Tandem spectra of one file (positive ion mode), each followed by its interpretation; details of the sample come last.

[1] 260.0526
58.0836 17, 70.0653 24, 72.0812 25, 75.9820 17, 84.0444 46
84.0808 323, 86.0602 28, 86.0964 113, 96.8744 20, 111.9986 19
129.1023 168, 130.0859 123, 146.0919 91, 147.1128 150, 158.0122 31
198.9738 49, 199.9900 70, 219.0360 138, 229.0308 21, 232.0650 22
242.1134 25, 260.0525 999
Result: Ion formula probably C11H11NNaO5+. Another ion of the same compound would help confirm this. RT = 18 s

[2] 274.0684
69.9267 62, 70.0656 325 (C4H8N+), 84.0808 299 (C5H10N+), 86.0228 65 (C3H4NO2+), 102.0558 72 (C4H8NO2+)
121.0286 113 (C7H5O2+), 151.0386 82 (C8H7O3+), 159.0278 278 (C6H7O5+), 167.0332 97 (C8H7O4+), 175.1195 77
214.0058 345, 215.1375 78, 222.7466 87, 274.0681 999 (precursor)
Result: Ion formula probably C9H17KNO6+. Another ion of the same compound would help confirm this. Confidence 0.71. RT = 19 s

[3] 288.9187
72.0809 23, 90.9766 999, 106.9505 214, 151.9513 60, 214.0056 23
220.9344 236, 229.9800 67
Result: Likely inorganic or metal-containing ion. Confidence 0.80. RT = 15 s

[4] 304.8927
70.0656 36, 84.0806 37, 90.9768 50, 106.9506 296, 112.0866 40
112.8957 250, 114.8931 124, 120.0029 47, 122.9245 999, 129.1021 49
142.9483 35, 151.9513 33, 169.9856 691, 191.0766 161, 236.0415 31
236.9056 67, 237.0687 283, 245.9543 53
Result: Likely inorganic or metal-containing ion. Confidence 0.80. RT = 15 s

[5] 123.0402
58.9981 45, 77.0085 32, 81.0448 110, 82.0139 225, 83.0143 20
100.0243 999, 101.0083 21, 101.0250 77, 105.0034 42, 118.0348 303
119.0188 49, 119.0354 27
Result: Reads as magnesium adduct ion (MgC4H7N2O+). Confidence 0.89. RT = 14 s

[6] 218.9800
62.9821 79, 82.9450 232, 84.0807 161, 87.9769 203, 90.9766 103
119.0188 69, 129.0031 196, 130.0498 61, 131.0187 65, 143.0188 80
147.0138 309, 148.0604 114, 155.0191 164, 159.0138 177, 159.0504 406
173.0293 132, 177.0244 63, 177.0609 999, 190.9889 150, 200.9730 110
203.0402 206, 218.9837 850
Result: Likely inorganic or metal-containing ion. A better scan would help confirm this. Confidence 0.78. RT = 15 s

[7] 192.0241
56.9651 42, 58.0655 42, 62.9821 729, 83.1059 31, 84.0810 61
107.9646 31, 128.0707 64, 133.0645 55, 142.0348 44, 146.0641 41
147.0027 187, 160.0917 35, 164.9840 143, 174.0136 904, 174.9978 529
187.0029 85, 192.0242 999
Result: Losses from the precursor: NH3 to 174.9978, H2O to 174.0136, CH3NO to 147.0027, C5H7NO3 to 62.9821. RT = 19 s

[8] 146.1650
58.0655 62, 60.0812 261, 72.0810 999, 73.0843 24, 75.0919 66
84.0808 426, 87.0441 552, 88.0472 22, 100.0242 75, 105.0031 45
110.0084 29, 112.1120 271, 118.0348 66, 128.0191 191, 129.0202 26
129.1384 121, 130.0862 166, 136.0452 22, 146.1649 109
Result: Likely spermidine, NCCCCNCCCN (C7H19N3, [M+H]+). RT = 14 s

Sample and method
Species: Rattus
Acquired on: Q Exactive
Preparation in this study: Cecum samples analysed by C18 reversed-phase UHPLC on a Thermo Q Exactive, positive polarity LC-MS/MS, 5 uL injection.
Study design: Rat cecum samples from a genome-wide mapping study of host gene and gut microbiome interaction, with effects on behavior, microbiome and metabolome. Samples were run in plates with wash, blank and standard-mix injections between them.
Material: cecum
Method: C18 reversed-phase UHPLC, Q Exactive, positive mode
Project: SEED - Rat Cecum
